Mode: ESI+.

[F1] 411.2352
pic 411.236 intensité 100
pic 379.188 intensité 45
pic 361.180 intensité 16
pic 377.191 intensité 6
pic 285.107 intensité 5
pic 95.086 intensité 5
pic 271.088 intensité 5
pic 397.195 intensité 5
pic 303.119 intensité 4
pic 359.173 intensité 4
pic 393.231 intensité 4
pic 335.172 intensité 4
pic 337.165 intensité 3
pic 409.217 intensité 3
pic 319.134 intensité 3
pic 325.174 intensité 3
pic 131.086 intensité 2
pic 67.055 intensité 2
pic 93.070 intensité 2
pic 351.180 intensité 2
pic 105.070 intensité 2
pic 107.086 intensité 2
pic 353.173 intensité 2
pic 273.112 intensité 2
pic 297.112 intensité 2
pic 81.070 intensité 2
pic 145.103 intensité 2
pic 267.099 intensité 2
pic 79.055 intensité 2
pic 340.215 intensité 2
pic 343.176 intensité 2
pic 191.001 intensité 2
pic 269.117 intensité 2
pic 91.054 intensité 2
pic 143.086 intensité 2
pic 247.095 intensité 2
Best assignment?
Ion formula probably C20H36NaO7+. This spectrum alone may not be enough to confirm it. The spectrum may be mixed. Elutes at 10.8 min. Energy setting: 32.

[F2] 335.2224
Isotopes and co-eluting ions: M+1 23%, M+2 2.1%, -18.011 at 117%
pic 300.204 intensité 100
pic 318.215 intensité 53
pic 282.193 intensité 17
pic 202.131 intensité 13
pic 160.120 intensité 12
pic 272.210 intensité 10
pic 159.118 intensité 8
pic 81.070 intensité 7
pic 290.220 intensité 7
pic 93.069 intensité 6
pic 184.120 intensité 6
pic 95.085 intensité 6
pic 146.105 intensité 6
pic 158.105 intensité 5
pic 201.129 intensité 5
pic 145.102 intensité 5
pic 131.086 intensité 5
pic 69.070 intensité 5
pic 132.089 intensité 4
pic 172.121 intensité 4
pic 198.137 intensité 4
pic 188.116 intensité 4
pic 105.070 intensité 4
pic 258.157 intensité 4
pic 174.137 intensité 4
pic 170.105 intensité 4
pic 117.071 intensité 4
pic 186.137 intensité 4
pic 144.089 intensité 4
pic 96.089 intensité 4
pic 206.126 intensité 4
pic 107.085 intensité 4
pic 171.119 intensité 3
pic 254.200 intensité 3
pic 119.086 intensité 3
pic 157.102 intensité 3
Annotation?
Low-mass fragments fit 95.085 C7H11+, 93.069 C7H9+, 81.070 C6H9+. Elutes at 10.8 min. Energy setting: 32.

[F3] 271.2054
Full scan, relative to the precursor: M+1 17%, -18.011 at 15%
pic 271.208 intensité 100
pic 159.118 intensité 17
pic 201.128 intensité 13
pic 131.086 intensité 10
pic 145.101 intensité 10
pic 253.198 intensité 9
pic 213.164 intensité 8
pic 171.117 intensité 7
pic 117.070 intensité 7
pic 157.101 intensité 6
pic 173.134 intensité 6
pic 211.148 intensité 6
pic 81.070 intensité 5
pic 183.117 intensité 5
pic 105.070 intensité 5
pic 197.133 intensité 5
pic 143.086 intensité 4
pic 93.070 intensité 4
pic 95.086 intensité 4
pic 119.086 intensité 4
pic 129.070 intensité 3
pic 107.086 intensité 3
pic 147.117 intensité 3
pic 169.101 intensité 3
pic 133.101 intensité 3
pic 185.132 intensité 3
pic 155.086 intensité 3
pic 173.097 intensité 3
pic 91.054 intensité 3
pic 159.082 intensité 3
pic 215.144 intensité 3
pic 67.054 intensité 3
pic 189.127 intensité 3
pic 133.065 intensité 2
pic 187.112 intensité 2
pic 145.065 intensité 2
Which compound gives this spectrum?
Precursor loses C4H8 to 215.144. Low-mass fragments fit 171.117 C13H15+, 157.101 C12H13+, 155.086 C12H11+, 147.117 C11H15+, 145.101 C11H13+, 143.086 C11H11+, 133.101 C10H13+, 131.086 C10H11+, 129.070 C10H9+, 119.086 C9H11+, 117.070 C9H9+, 107.086 C8H11+, 105.070 C8H9+, 95.086 C7H11+, 93.070 C7H9+, 91.054 C7H7+, 81.070 C6H9+, 67.054 C5H7+. Elutes at 10.8 min. Energy setting: 32.

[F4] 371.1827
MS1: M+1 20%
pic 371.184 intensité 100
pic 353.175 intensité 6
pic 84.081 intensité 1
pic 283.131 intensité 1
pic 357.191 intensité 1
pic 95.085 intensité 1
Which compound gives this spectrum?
Low-mass fragments fit 95.085 C7H11+, 84.081 C5H10N+. Elutes at 10.8 min. Energy setting: 32.

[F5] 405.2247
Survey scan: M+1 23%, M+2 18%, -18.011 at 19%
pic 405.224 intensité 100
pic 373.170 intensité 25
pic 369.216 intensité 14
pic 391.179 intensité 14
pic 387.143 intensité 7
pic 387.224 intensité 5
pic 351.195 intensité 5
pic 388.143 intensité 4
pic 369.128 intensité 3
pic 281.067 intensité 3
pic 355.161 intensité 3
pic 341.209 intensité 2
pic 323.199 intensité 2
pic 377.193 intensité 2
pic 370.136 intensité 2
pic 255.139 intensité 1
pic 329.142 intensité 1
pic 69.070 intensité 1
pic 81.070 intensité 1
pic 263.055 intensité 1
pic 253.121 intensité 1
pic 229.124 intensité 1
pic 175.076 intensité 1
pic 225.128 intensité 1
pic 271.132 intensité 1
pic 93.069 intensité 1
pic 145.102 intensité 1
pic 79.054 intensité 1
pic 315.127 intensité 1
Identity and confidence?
Ion formula probably C21H34NaO6+. This scan alone may not settle the call. Elutes at 10.8 min. Energy setting: 32.

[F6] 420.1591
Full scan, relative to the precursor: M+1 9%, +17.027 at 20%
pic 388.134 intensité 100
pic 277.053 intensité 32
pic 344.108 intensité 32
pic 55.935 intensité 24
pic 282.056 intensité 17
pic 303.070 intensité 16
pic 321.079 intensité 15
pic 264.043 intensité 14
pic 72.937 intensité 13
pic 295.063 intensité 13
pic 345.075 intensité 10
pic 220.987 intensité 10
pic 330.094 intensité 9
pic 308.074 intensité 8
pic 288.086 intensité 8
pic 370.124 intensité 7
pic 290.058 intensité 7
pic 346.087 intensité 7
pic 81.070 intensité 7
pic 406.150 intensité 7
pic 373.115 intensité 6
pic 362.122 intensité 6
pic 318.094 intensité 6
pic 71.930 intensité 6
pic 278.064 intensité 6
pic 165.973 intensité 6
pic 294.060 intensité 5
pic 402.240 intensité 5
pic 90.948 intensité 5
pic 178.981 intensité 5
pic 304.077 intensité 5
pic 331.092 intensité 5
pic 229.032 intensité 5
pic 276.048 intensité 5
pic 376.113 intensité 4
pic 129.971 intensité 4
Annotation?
Reads as iron adduct ion (FeC18H35NO4Cl+). Estimated probability 0.80. Elutes at 10.8 min. Energy setting: 32.

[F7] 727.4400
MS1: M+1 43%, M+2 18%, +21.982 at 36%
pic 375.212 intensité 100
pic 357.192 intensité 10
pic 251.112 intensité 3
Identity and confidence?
Ion formula probably C40H64NaO10+. This scan alone may not settle the call. Estimated probability 0.88. Elutes at 10.8 min. Energy setting: 32.
Fragment ions: 375.212 = C29H27+; 357.192 = C18H29O7+

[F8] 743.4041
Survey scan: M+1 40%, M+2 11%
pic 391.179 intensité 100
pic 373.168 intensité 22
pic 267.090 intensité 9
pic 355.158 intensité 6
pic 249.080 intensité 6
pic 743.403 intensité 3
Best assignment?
Tentative formulas, best first: C38H63O12S+ 0.11. Elutes at 10.8 min. Energy setting: 32.

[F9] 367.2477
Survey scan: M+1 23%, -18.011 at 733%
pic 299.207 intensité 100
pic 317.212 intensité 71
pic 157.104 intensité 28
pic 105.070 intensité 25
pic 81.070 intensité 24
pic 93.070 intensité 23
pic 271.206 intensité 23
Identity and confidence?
Ion formula probably C21H35O5+. Another ion of the same compound would help confirm this. Estimated probability 0.82. Elutes at 10.8 min. Energy setting: 32.
Fragment ions: 317.212 = C20H29O3+ (CH6O2 lost); 271.206 = C19H27O+ (C2H8O4 lost); 105.070 = C8H9+; 93.070 = C7H9+; 81.070 = C6H9+

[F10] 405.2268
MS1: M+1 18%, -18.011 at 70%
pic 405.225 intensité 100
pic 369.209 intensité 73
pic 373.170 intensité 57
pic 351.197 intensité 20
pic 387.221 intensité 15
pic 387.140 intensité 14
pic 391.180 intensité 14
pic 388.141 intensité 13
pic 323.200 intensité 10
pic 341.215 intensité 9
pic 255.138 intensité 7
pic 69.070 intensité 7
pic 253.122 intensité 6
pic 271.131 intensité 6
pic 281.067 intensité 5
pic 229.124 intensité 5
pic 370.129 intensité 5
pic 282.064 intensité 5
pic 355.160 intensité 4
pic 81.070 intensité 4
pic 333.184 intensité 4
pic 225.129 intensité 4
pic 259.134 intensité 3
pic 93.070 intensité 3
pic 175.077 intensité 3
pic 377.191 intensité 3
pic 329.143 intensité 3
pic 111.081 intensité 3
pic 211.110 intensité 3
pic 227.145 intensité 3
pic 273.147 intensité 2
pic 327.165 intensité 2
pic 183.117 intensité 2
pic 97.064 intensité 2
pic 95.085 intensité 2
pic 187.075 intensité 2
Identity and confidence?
Ion formula probably C23H33O6+. Another ion of the same compound would help confirm this. Elutes at 10.8 min. Energy setting: 32.

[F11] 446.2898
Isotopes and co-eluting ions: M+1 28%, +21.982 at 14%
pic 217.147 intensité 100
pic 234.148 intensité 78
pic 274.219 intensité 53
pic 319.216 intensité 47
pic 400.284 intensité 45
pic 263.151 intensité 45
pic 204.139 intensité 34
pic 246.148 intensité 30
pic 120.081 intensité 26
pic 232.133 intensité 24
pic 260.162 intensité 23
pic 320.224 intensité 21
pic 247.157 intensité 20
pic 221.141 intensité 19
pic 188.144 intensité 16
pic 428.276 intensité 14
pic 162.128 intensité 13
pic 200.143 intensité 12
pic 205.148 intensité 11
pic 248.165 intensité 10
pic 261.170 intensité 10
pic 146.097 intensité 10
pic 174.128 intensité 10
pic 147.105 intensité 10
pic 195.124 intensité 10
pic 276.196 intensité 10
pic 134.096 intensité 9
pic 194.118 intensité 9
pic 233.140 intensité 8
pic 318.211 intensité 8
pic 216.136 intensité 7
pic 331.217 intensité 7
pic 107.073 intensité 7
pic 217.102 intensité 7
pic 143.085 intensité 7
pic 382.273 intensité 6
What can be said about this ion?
Precursor loses CH2O2 to 400.284. Low-mass fragments fit 174.128 C12H16N+, 162.128 C11H16N+, 146.097 C10H12N+, 134.096 C9H12N+, 120.081 C8H10N+. Elutes at 10.8 min. Energy setting: 32.

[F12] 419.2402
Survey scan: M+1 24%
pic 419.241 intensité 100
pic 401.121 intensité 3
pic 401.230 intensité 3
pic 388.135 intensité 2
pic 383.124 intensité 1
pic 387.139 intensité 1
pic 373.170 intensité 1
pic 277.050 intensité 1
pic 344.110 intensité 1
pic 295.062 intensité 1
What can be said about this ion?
Ion formula probably C22H36NaO6+. This scan alone may not settle the call. Elutes at 10.8 min. Energy setting: 32.

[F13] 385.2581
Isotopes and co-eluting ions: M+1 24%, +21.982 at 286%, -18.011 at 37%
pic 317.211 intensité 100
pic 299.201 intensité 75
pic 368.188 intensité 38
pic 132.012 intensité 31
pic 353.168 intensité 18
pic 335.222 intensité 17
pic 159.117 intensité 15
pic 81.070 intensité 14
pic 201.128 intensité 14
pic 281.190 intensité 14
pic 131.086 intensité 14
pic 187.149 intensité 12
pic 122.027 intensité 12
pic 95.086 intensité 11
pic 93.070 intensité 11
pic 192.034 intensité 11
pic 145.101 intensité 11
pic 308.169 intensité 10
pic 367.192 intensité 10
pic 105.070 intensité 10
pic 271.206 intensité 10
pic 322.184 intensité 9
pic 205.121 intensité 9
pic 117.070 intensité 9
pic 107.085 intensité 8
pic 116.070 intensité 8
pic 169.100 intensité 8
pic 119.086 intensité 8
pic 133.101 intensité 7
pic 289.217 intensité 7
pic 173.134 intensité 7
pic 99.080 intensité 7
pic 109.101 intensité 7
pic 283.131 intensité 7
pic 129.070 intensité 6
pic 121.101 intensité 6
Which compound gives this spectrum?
Ion formula probably C21H37O6+. Estimated probability 0.59. Elutes at 10.8 min. Energy setting: 32.
Fragment ions: 335.222 = C20H31O4+ (CH6O2 lost); 317.211 = C20H29O3+ (CH8O3 lost); 299.201 = C20H27O2+ (CH10O4 lost); 289.217 = C19H29O2+ (C2H8O4 lost); 281.190 = C20H25O+; 271.206 = C19H27O+; 201.128 = C14H17O+; 187.149 = C14H19+; 169.100 = C13H13+; 159.117 = C12H15+; 145.101 = C11H13+; 133.101 = C10H13+; 131.086 = C10H11+; 129.070 = C10H9+; 121.101 = C9H13+; 119.086 = C9H11+; 117.070 = C9H9+; 109.101 = C8H13+; 107.085 = C8H11+; 105.070 = C8H9+; 99.080 = C6H11O+; 95.086 = C7H11+; 93.070 = C7H9+; 81.070 = C6H9+

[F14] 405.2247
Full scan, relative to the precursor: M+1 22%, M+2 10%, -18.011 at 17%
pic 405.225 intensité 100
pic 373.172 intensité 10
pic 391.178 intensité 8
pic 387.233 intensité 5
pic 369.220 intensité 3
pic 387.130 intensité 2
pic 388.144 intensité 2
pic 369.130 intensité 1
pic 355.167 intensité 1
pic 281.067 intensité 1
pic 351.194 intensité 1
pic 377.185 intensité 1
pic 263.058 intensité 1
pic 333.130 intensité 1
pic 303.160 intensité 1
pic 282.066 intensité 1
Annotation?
Ion formula probably C21H34NaO6+. This scan alone may not settle the call. Elutes at 10.9 min. Energy setting: 32.

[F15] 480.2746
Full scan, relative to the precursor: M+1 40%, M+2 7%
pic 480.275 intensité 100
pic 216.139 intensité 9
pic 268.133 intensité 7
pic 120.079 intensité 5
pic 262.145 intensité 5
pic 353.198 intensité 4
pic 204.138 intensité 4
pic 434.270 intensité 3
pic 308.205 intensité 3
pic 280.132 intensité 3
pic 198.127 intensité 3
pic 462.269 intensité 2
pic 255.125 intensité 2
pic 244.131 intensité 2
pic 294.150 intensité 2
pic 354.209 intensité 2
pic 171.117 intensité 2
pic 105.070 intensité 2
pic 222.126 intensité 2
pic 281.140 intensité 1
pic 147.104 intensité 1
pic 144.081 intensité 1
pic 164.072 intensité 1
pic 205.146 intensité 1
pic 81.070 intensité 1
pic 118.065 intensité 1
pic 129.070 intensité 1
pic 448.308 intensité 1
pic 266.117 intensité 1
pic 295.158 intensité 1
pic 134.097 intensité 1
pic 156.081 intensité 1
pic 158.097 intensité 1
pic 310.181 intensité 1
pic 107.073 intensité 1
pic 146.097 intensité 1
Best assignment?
Likely formula C29H37NO5 ([M+H]+, ion C29H38NO5+). Estimated probability 0.75. Elutes at 10.9 min. Energy setting: 32.
Fragment ions: 480.275 = C29H38NO5+ (precursor); 434.270 = C28H36NO3+ (CH2O2 lost); 353.198 = C22H27NO3+•; 310.181 = C20H24NO2+; 295.158 = C19H21NO2+•; 294.150 = C19H20NO2+; 281.140 = C15H21O5+; 268.133 = C17H18NO2+; 266.117 = C17H16NO2+; 262.145 = C15H20NO3+; 255.125 = C16H17NO2+•; 216.139 = C14H18NO+; 205.146 = C13H19NO+•; 204.138 = C13H18NO+; 198.127 = C14H16N+; 171.117 = C13H15+; 164.072 = C9H10NO2+; 158.097 = C11H12N+; 156.081 = C11H10N+; 147.104 = C10H13N+•; 146.097 = C10H12N+; 144.081 = C10H10N+; 134.097 = C9H12N+; 129.070 = C10H9+; 118.065 = C8H8N+; 107.073 = C7H9N+•; 105.070 = C8H9+; 81.070 = C6H9+

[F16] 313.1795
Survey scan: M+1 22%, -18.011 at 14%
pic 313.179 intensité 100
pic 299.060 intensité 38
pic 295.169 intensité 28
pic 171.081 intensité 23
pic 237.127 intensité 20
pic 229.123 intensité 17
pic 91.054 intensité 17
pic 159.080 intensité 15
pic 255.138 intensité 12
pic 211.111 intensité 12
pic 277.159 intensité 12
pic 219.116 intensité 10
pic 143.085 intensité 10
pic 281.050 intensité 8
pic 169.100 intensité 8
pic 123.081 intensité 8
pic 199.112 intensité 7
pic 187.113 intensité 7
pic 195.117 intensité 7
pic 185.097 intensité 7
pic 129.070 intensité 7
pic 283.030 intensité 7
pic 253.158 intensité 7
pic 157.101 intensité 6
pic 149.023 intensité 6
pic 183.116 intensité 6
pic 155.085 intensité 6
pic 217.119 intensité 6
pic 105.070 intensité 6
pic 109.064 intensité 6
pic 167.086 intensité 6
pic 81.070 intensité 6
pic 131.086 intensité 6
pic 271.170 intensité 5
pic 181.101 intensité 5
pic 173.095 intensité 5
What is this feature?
Precursor loses H2O to 295.169, 2 H2O to 277.159, C2H2O to 271.170, C2H4O2 to 253.158. Low-mass fragments fit 157.101 C12H13+, 155.085 C12H11+, 143.085 C11H11+, 131.086 C10H11+, 129.070 C10H9+, 123.081 C8H11O+, 105.070 C8H9+, 91.054 C7H7+, 81.070 C6H9+. Elutes at 10.9 min. Energy setting: 32.

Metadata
Sample origin: Homo sapiens
Mass spectrometer: Thermo Q Exactive HF-X Orbitrap
Material: seminal plasma
Birth outcome: Not-live birth
Clinical group: low semen quality
Sample metadata: chromatography: Reversed phase; Acquity UPLC HSS T3 C18 (100 x 2.1mm, 1.8um); seminal quality: LSQ
Title: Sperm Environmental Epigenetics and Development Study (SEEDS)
